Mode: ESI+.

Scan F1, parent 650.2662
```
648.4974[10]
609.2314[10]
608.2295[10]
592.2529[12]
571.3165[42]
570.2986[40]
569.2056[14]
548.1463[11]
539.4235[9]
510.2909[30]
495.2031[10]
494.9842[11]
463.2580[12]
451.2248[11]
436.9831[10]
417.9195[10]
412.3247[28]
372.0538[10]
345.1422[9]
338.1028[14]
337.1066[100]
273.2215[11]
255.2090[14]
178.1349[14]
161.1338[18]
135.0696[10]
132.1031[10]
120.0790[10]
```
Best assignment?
Neutral losses: HPO3 to 570.2986. By mass alone: 161.1338 C12H17+, 132.1031 C6H14NO2+. No confident formula. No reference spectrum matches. RT 209 s.

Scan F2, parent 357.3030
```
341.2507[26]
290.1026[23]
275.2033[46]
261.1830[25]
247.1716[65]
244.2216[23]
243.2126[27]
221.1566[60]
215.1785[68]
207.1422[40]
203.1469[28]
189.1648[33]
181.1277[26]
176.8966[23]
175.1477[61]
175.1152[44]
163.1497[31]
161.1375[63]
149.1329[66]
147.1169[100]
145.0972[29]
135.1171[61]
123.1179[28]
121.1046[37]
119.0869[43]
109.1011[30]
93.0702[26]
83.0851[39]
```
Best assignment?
By mass alone: 149.1329 C11H17+, 147.1169 C11H15+, 135.1171 C10H15+, 123.1179 C9H15+, 109.1011 C8H13+, 93.0702 C7H9+, 83.0851 C6H11+. Tentative formulas, best first: C21H41O4+ (41% of fragment height). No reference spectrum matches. RT 313 s.

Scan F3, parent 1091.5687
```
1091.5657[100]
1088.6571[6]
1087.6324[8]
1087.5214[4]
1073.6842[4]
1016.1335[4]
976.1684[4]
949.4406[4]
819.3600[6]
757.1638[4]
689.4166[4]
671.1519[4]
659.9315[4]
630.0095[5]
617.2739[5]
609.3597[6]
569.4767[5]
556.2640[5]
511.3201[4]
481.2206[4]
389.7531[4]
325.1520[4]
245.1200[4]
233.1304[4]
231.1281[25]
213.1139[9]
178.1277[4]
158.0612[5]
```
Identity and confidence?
Ion formula C51H88NaO23+; adduct and structure open. Another ion of the same compound would help confirm this. RT 378 s.

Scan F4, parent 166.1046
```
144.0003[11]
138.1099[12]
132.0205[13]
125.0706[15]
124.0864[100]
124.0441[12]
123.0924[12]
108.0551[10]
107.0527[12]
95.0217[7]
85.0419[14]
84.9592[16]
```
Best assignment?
Neutral losses: CO to 138.1099. No confident formula. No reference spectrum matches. RT 402 s.

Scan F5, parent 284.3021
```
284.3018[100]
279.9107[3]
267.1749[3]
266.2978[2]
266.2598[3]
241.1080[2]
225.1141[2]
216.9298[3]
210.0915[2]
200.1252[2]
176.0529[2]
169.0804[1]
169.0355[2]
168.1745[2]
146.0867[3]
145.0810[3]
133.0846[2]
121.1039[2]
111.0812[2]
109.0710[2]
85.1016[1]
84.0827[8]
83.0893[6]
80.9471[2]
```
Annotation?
No confident formula. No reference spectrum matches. RT 501 s.

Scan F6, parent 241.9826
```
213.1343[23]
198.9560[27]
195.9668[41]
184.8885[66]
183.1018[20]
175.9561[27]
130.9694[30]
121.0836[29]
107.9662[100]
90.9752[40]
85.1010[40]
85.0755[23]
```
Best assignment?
No confident formula. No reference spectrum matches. RT 579 s.

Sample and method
Source: Homo sapiens
Instrument: impact
Preparation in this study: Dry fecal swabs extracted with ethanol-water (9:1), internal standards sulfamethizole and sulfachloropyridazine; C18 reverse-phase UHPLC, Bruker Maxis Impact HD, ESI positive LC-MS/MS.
Extract: ethanol-water (9:1)
Time: day 24
Material: feces
Clinical group: healthy
Method: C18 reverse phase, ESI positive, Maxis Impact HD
Study: Malawi Legume Study
Tags: Stool, metabolomics
